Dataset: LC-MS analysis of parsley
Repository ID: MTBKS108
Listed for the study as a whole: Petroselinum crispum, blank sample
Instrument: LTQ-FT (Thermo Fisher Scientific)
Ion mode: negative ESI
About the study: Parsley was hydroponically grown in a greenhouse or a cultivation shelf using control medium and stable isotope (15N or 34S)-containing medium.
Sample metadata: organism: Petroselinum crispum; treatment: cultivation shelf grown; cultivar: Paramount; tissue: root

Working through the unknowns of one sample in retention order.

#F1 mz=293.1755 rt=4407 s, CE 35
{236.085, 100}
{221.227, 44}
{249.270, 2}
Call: Best ion formula, uncertain: C17H25O4-. Much of the strong signal is not assigned to this ion.

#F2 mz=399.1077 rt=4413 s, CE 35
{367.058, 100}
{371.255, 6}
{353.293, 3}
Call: Best ion formula, uncertain: C21H19O8-. This scan alone may not settle the call. Much of the strong signal is not assigned to this ion.

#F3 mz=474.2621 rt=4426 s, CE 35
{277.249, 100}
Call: Composition C23H41NO7P-; not identified further. This scan alone may not settle the call.

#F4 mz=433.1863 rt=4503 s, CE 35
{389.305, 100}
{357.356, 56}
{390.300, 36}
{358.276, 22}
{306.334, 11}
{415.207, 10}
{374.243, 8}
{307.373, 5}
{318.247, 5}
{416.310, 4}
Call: Best ion formula, uncertain: C23H29O8-. This ion alone may not settle the call. Much of the strong signal is not assigned to this ion.

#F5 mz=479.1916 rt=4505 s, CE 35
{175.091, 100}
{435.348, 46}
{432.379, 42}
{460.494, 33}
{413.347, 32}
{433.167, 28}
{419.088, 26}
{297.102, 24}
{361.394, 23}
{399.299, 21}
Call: Best ion formula, uncertain: C24H31O10-. This scan alone may not settle the call. Much of the strong signal is not assigned to this ion.

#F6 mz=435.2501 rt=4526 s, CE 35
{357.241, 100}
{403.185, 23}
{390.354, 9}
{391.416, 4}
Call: Ranked ion formulas (unconfirmed): C21H40O7P- (45% of fragment height).

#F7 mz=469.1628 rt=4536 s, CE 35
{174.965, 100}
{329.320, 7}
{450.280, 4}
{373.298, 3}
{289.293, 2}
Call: Ranked ion formulas (unconfirmed): C22H30O9P- (37% of fragment height).

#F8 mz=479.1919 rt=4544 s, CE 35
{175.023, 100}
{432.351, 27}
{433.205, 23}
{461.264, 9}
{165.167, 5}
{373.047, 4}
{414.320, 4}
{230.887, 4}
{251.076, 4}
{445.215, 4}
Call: Best ion formula, uncertain: C24H31O10-. Much of the strong signal is not assigned to this ion.

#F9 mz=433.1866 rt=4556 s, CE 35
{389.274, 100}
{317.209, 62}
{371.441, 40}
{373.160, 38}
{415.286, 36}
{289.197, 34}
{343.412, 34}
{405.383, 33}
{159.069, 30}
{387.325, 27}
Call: Best ion formula, uncertain: C23H29O8-. Much of the strong signal is not assigned to this ion.

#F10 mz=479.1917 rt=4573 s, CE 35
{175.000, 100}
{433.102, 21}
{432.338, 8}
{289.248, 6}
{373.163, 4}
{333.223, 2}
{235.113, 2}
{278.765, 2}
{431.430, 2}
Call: Best ion formula, uncertain: C24H31O10-. This scan alone may not settle the call. Much of the strong signal is not assigned to this ion.

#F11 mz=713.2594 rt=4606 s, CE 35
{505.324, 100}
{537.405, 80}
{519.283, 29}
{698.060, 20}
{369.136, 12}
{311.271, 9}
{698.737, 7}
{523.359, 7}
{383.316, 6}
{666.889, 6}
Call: Composition C40H41O12-; not identified further. This scan alone may not settle the call. Much of the strong signal is not assigned to this ion.

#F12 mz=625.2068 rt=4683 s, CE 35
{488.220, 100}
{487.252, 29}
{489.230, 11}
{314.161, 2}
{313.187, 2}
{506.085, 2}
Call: Ranked ion formulas (unconfirmed): C35H31F2N4O3S- (100% of fragment height).

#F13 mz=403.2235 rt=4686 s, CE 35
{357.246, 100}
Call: Best ion formula, uncertain: C22H31N2O5-. This scan alone may not settle the call. Much of the strong signal is not assigned to this ion.

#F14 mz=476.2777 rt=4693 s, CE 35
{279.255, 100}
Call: Composition C23H43NO7P-; not identified further. This scan alone may not settle the call.

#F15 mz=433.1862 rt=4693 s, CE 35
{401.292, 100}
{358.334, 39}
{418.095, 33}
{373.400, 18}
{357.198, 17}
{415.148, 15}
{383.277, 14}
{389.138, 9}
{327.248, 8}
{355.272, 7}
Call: Best ion formula, uncertain: C23H29O8-. This ion alone may not settle the call. Much of the strong signal is not assigned to this ion.

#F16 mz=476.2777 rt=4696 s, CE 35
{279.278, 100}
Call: Best ion formula, uncertain: C23H43NO7P-. This scan alone may not settle the call.

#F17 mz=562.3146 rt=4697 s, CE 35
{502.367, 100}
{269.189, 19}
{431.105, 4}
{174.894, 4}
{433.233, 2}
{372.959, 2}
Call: Best ion formula, uncertain: C27H49NO9P-. Much of the strong signal is not assigned to this ion. The spectrum may be mixed.

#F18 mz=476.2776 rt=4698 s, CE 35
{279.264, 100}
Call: Composition C23H43NO7P-; not identified further. This scan alone may not settle the call.

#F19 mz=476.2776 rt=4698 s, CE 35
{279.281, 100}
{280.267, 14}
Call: Composition C23H43NO7P-; not identified further. This scan alone may not settle the call.

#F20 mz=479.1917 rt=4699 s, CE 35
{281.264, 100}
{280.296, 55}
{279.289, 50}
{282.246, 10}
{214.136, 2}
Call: Best ion formula, uncertain: C24H31O10-. This scan alone may not settle the call. Much of the strong signal is not assigned to this ion.

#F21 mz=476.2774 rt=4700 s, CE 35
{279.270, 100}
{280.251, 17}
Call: C23H43NO7P-; most likely C23H44NO7P as [M-H]-. No structure assigned. Likely class: Glycerophospholipids. This scan alone may not settle the call. Confidence 0.93.
Peak formulas, by exact mass: 279.270 C19H35O-

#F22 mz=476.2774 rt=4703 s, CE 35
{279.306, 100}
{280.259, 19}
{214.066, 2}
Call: Likely the lipid LPE 18:2 (C23H44NO7P, [M-H]-). This scan alone may not settle the call. Confidence 0.73.
Peak formulas, by exact mass: 279.306 C20H39-

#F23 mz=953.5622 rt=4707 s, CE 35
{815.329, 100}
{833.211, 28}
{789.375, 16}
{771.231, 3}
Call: Composition C46H87N2O14P2-; not identified further. This ion alone may not settle the call. Much of the strong signal is not assigned to this ion.

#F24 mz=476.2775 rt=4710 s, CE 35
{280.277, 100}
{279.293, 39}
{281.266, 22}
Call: Tentatively the lipid LPE 18:2 (C23H44NO7P, [M-H]-). This scan alone may not settle the call. Confidence 0.67.

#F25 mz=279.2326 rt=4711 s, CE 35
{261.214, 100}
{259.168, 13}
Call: Best ion formula, uncertain: C18H31O2-. Much of the strong signal is not assigned to this ion.

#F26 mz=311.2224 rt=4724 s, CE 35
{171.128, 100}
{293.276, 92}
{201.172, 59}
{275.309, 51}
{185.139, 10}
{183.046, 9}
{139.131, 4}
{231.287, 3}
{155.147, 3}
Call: Best ion formula, uncertain: C18H31O4-. Much of the strong signal is not assigned to this ion.

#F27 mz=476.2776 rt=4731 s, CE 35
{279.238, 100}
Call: Best ion formula, uncertain: C23H43NO7P-. This scan alone may not settle the call.

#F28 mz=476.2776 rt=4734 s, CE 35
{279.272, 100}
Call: Best ion formula, uncertain: C23H43NO7P-. This scan alone may not settle the call.

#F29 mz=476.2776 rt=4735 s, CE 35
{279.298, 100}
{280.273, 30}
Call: Best ion formula, uncertain: C23H43NO7P-. This scan alone may not settle the call.

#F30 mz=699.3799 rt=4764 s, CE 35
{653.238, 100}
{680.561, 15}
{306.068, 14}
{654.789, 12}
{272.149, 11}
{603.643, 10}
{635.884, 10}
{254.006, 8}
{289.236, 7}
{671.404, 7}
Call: Best ion formula, uncertain: C32H59O16-. This ion alone may not settle the call. Much of the strong signal is not assigned to this ion.

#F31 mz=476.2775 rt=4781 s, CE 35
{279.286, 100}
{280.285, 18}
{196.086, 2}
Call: Composition C23H43NO7P-; not identified further. This scan alone may not settle the call. Much of the strong signal is not assigned to this ion.

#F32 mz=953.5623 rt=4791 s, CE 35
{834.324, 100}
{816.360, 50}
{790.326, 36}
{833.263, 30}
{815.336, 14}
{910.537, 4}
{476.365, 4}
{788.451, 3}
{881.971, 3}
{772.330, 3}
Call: Composition C46H87N2O14P2-; not identified further. This ion alone may not settle the call. Much of the strong signal is not assigned to this ion.

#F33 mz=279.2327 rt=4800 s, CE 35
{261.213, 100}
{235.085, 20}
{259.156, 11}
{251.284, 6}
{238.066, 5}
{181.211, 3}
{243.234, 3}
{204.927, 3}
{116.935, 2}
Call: Best ion formula, uncertain: C18H31O2-. Much of the strong signal is not assigned to this ion.

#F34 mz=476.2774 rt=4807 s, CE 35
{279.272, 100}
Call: Best ion formula, uncertain: C23H43NO7P-. This scan alone may not settle the call.
